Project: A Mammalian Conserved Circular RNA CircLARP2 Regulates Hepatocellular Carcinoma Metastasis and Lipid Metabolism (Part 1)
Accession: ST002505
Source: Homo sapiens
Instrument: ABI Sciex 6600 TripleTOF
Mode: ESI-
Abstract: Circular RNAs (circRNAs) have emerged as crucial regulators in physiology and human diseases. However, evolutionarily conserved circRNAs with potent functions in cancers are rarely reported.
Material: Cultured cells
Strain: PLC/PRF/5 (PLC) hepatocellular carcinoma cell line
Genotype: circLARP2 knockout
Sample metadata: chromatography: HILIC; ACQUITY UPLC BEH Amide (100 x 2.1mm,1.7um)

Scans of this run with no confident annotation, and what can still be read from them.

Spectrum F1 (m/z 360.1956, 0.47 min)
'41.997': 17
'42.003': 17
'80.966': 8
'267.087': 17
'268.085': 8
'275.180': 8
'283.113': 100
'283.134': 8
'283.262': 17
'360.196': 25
Ranked ion formulas (unconfirmed): C17H31NO5P- (42% of fragment height); C24H26NO2- (34% of fragment height). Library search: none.

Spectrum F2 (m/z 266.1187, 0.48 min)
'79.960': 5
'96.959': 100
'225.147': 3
Ranked ion formulas (unconfirmed): C9H20N3O4S- (55% of fragment height). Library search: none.

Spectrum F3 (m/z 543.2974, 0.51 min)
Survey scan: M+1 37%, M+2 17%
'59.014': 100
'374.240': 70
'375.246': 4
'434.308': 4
Small ions: 59.014 C2H3O2-. No formula scored well. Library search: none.

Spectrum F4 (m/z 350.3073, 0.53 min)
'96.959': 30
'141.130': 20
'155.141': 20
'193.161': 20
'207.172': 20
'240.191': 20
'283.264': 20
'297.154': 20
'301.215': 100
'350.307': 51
Peaks explained: 283.264 C18H35O2-, 193.161 C13H21O-. Tentative composition C22H40NO2-. Much of the strong signal is not assigned to this ion.

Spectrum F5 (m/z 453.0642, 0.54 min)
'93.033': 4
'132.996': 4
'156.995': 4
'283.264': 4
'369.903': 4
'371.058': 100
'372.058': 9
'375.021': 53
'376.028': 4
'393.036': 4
Ranked ion formulas (unconfirmed): C13H18N4O12P- (67% of fragment height). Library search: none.

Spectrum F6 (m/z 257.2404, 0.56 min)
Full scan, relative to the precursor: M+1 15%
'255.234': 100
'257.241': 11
Tentative composition C16H31O2-. The selected precursor is its M+2 isotope peak. Estimated probability 0.63.

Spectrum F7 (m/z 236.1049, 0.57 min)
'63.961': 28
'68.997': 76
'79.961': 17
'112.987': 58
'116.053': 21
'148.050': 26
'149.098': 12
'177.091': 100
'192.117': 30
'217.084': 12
No formula scored well. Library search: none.

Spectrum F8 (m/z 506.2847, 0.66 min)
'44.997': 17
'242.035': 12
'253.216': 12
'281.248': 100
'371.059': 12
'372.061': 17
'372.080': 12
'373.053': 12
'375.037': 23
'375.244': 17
Ion C24H45NO8P-, likely [M-H]- of C24H46NO8P; structure open. Class: Glycerophospholipids. This scan alone may not settle the call. Estimated probability 0.90.
Ranked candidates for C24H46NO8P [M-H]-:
CCCCCCCCC=CCCCCCCCC(=O)OCC(COP(=O)(O)OCCN)OC=O (in silico) (12%)
CCCCCCCCC=CCCCCCCCC(=O)OC(COC=O)COP(=O)(O)OCCN (in silico) (7%)
other (81%)
